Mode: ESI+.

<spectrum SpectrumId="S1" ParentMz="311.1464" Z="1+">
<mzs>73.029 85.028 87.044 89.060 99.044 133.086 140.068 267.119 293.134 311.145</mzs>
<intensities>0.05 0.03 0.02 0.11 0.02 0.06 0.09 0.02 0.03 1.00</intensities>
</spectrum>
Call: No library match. Formula: undetermined. Small ions: 89.060 C4H9O2+, 87.044 C4H7O2+, 85.028 C4H5O2+, 73.029 C3H5O2+. RT 1.3 min.

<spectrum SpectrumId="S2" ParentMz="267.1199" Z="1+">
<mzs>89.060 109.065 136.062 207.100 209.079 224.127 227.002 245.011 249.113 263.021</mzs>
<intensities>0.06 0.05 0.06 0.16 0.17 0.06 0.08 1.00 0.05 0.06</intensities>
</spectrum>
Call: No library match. Formula: undetermined. Neutral losses: C2H4O2 to 207.100. Small ions: 89.060 C4H9O2+. RT 1.3 min.

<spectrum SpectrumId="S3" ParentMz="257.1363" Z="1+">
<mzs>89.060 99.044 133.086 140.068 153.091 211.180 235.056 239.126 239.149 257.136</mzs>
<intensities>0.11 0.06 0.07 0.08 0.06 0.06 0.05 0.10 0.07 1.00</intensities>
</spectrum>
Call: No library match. Formula: undetermined. Neutral losses: H2O to 239.126. Small ions: 89.060 C4H9O2+. RT 1.3 min.

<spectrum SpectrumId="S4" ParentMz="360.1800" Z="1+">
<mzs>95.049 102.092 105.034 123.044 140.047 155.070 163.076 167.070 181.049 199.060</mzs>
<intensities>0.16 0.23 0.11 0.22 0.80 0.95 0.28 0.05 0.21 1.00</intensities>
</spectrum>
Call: Main product ions: 199.060 C9H11O5+, 163.076 C10H11O2+, 155.070 C8H11O3+. Best ion formula, uncertain: C20H26NO5+. Estimated probability 0.81. RT 1.3 min.

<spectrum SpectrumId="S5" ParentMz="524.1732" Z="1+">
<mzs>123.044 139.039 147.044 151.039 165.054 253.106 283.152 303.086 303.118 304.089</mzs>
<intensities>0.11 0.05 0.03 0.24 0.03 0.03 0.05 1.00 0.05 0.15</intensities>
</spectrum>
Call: Best ion formula, uncertain: C24H30NO12+. This scan alone may not settle the call. Estimated probability 0.66. RT 1.3 min.

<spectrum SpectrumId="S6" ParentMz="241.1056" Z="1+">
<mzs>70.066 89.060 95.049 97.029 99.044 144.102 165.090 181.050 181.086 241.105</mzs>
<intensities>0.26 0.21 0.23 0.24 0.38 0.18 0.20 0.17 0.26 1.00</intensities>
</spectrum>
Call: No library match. Formula: undetermined. Small ions: 89.060 C4H9O2+, 70.066 C4H8N+. RT 1.4 min.

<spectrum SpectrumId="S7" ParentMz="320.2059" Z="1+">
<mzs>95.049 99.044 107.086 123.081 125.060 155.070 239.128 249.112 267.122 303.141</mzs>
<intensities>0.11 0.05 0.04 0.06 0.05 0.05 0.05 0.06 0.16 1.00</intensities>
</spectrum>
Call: Best ion formula, uncertain: C15H30NO6+. This scan alone may not settle the call. Some main peaks are unassigned, so the spectrum may be mixed. RT 1.4 min.

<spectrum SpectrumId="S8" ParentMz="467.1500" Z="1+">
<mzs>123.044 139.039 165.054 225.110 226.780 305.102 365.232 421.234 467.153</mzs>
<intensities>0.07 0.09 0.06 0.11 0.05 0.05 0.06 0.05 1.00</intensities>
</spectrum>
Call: Best ion formula, uncertain: C20H28NaO11+. This scan alone may not settle the call. Estimated probability 0.67. RT 1.4 min.
Ranked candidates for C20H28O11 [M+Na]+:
C=CC1C(OC2OC(CO)C(O)C(O)C2O)OC=C(C(=O)OC)C1C=CCC(=O)OC (0.13)
not listed (0.87)

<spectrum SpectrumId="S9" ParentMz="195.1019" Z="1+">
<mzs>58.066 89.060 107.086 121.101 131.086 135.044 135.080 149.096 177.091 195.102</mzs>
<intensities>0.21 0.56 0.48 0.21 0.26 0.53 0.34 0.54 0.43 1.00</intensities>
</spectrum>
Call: Fragments: 149.096 C10H13O+, 135.044 C8H7O2+, 107.086 C8H11+. Likely formula C11H14O3 ([M+H]+, ion C11H15O3+). Estimated probability 0.84. RT 1.4 min.

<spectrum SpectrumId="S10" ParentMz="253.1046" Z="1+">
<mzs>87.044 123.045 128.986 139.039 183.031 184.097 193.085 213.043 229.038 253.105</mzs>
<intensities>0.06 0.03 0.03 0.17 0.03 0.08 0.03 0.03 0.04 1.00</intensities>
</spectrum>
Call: Likely formula C11H18O5 ([M+Na]+, ion C11H18NaO5+). RT 1.4 min.

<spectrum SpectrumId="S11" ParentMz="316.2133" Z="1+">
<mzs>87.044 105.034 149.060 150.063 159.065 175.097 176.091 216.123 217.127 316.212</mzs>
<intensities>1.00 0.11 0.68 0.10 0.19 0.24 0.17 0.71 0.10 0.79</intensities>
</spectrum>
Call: Likely formula C16H29NO5 ([M+H]+, ion C16H30NO5+). This scan alone may not settle the call. Estimated probability 0.84. RT 1.4 min.
Ranked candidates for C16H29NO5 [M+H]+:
COC(=O)CCC(=O)OCCN1C(C)(C)CC(O)CC1(C)C (0.40)
C=C(CC(=O)OC)OOCCN1C(C)(C)CC(O)CC1(C)C (0.05)
COC(=O)CCC(=O)OCCN1C(C)(C)CCC(O)C1(C)C (0.03)
not listed (0.52)

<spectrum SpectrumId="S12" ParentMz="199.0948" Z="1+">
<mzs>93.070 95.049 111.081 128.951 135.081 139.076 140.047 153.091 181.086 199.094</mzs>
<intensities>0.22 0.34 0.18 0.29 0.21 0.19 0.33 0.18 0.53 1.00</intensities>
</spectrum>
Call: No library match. Formula: undetermined. Small ions: 93.070 C7H9+. RT 1.4 min.

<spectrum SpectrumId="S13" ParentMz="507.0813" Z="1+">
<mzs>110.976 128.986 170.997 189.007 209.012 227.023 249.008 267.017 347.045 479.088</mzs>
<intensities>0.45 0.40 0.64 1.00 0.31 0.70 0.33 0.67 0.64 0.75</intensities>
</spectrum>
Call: Reads as metal adduct ion. Estimated probability 0.75. RT 1.4 min.

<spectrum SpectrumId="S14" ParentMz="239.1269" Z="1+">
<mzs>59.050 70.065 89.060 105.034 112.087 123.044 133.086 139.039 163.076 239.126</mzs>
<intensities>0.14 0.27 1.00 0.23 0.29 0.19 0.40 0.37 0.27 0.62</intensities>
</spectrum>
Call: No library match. Formula: undetermined. Small ions: 89.060 C4H9O2+, 70.065 C4H8N+, 59.050 C3H7O+. RT 1.4 min.

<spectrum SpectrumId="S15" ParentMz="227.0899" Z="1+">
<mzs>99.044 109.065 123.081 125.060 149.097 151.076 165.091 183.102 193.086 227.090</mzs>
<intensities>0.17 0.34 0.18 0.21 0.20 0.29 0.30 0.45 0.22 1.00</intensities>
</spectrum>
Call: Likely formula C11H14O5 ([M+H]+, ion C11H15O5+). This scan alone may not settle the call. Estimated probability 0.83. RT 1.4 min.

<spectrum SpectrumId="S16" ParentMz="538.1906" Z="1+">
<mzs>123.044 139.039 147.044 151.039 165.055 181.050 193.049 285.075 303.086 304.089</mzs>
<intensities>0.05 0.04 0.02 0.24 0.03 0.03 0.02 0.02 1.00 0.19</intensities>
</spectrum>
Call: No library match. Tentative formulas, best first: C25H32NO12+, score 0.28; C23H33NNaO12+, score 0.08. RT 1.5 min.

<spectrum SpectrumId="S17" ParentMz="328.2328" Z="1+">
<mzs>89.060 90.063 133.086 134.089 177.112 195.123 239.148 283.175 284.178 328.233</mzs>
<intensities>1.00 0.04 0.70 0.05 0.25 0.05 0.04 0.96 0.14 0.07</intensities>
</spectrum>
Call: Peaks explained: 283.175 C12H27O7+, 177.112 C8H17O4+, 133.086 C6H13O3+, 89.060 C4H9O2+. [M+NH4]+ of C14H30O7; best candidate, uncertain: CCOCCOCCOCCOCCOCCOCCO. Class: Organooxygen compounds. Estimated probability 0.63. RT 1.5 min.
Ranked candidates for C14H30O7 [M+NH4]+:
CCOCCOCCOCCOCCOCCOCCO (0.63)
not listed (0.37)

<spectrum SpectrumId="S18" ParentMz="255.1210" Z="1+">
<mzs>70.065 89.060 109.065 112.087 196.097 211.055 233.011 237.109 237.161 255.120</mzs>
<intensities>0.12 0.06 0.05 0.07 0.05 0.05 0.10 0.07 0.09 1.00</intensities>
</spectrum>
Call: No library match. Formula: undetermined. Small ions: 89.060 C4H9O2+, 70.065 C4H8N+. RT 1.6 min.

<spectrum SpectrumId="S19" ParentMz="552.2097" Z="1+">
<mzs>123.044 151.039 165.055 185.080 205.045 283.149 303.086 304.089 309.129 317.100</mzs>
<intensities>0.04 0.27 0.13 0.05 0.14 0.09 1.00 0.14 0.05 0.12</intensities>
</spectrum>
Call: Fragments: 303.086 C16H15O6+, 151.039 C8H7O3+. Best ion formula, uncertain: C26H34NO12+. Estimated probability 0.83. RT 1.6 min.

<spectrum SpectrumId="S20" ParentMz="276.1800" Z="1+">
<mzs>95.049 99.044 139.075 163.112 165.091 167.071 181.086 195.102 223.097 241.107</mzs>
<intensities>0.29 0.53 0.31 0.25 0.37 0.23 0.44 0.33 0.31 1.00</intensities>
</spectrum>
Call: Best ion formula, uncertain: C13H26NO5+. This scan alone may not settle the call. Estimated probability 0.85. RT 1.6 min.
Ranked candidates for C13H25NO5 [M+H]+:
CCCCOCC(=O)OC(CC(=O)[O-])C[N+](C)(C)C (in silico) (0.14)
not listed (0.86)

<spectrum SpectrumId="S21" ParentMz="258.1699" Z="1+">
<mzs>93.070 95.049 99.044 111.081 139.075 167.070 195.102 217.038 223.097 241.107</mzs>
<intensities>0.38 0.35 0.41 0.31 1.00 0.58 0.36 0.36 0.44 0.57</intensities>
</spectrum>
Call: Main product ions: 195.102 C11H15O3+, 139.075 C8H11O2+, 99.044 C5H7O2+, 93.070 C7H9+. Likely formula C13H20O4 ([M+NH4]+, ion C13H24NO4+). Estimated probability 0.85. RT 1.6 min.

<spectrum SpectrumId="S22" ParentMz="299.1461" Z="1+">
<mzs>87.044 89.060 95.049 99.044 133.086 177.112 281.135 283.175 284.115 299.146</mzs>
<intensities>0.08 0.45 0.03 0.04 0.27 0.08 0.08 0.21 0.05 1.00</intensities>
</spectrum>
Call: Likely formula C13H24O6 ([M+Na]+, ion C13H24NaO6+). This scan alone may not settle the call. Estimated probability 0.84. RT 1.6 min.

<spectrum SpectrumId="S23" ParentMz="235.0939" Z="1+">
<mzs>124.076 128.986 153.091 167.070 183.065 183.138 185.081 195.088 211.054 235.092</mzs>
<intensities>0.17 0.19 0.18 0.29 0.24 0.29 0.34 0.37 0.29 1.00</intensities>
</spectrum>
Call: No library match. Formula: undetermined. RT 1.6 min.

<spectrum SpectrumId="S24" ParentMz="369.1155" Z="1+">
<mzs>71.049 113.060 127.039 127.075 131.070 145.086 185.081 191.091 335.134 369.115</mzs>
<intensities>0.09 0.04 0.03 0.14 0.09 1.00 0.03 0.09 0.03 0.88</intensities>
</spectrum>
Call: Likely formula C15H22O9 ([M+Na]+, ion C15H22NaO9+). This scan alone may not settle the call. Estimated probability 0.71. RT 1.6 min.

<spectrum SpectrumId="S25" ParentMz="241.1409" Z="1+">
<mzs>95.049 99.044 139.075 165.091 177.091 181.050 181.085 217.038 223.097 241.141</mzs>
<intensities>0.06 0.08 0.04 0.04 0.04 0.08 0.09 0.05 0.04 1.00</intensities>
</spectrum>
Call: Likely formula C11H22O4 ([M+Na]+, ion C11H22NaO4+). Another ion of the same compound would help confirm this. Estimated probability 0.79. RT 1.6 min.

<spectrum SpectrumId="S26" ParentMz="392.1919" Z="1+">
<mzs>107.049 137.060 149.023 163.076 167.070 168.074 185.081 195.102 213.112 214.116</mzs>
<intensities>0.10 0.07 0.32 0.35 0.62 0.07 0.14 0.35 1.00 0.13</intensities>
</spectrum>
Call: Fragment formulas: 213.112 C11H17O4+, 195.102 C11H15O3+, 185.081 C9H13O4+, 167.070 C9H11O3+, 163.076 C10H11O2+, 149.023 C8H5O3+. [M+NH4]+ of C17H26O9; a weak lead is Dihydrosyringin, COc1cc(CCCO)cc(OC)c1OC1OC(CO)C(O)C(O)C1O or something close to it. Estimated probability 0.62. RT 1.6 min.
Ranked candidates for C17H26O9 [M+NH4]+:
Dihydrosyringin, COc1cc(CCCO)cc(OC)c1OC1OC(CO)C(O)C(O)C1O (0.62)
not listed (0.38)

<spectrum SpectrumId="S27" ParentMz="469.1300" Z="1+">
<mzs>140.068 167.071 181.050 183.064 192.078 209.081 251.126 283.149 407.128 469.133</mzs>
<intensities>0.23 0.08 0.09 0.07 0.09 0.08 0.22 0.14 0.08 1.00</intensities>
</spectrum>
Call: Best ion formula, uncertain: C19H26NaO12+. This scan alone may not settle the call. Estimated probability 0.72. RT 1.6 min.
Ranked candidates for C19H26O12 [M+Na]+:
COc1cc(OC2OC(COC(=O)CC(C)(O)CC(=O)O)C(O)C(O)C2O)ccc1O (0.26)
not listed (0.74)

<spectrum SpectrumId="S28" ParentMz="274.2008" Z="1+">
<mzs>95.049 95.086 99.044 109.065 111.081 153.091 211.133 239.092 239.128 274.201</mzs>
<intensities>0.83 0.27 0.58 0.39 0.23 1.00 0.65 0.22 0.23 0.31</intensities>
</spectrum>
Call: Assigned ions: 211.133 C12H19O3+, 111.081 C7H11O+, 109.065 C7H9O+, 99.044 C5H7O2+, 95.086 C7H11+, 95.049 C6H7O+. Best ion formula, uncertain: C14H28NO4+. Estimated probability 0.69. RT 1.6 min.

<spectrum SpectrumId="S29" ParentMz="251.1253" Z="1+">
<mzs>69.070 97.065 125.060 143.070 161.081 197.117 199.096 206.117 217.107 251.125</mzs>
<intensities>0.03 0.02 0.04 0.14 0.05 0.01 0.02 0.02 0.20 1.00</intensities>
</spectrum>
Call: Main product ions: 199.096 C10H15O4+, 161.081 C7H13O4+, 143.070 C7H11O3+, 125.060 C7H9O2+, 97.065 C6H9O+, 69.070 C5H9+. Best ion formula, uncertain: C12H20NaO4+. Estimated probability 0.59. RT 1.6 min.

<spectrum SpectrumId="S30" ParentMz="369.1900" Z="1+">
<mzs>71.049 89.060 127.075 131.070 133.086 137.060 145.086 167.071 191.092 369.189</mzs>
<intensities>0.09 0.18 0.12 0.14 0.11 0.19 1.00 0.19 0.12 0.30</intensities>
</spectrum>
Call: Composition C19H29O7+; not identified further. This scan alone may not settle the call. Estimated probability 0.95. RT 1.7 min.

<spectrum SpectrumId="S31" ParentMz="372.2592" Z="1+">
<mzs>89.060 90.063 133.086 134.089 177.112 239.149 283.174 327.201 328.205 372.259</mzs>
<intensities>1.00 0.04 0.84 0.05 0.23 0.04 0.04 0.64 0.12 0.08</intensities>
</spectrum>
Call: Main product ions: 327.201 C14H31O8+, 133.086 C6H13O3+, 89.060 C4H9O2+. Likely formula C16H34O8 ([M+NH4]+, ion C16H38NO8+). Estimated probability 0.87. RT 1.7 min.
Ranked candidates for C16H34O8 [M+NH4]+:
CCOCCOCCOCCOCCOCCOCCOCCO (0.30)
CCC(O)COCCOCCOCCOCCOCCOCCO (0.05)
not listed (0.65)

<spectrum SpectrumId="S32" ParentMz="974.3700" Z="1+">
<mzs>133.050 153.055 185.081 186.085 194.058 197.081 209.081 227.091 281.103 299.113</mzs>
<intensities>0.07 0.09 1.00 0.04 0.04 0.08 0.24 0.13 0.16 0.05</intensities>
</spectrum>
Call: Best ion formula, uncertain: C40H64NO26+. Estimated probability 0.67. RT 1.7 min.

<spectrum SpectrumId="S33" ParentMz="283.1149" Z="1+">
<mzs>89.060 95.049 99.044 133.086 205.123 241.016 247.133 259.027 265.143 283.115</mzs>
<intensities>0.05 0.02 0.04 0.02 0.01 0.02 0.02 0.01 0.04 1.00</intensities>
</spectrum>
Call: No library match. Formula: undetermined. Small ions: 89.060 C4H9O2+. RT 1.7 min.

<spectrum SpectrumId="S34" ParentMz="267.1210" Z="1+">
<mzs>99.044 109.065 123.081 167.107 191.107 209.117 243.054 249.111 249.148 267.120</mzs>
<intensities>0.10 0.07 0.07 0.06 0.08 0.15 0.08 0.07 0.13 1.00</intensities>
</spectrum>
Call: Fragments: 209.117 C12H17O3+, 191.107 C12H15O2+, 109.065 C7H9O+, 99.044 C5H7O2+. Likely formula C12H20O5 ([M+Na]+, ion C12H20NaO5+). Estimated probability 0.84. RT 1.7 min.

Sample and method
Sample origin: Homo sapiens
MS platform: Q Exactive
Sample metadata: time: day 4; method: C18 reverse phase, positive ESI, Q Exactive; extract: ethanol-water (9:1); material: feces
